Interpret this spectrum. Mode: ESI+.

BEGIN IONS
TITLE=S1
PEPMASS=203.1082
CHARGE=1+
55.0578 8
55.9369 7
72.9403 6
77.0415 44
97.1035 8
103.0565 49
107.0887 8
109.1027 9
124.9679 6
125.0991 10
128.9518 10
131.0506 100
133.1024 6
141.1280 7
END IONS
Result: Ion formula probably C10H19O2S+. Another ion of the same compound would help confirm this. Some main peaks are unassigned, so the spectrum may be mixed. It comes off at 291 s.

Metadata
Source: Mus musculus
Instrument: impact II
Sample metadata: method: reversed-phase C18, positive mode, Impact II QTOF
Data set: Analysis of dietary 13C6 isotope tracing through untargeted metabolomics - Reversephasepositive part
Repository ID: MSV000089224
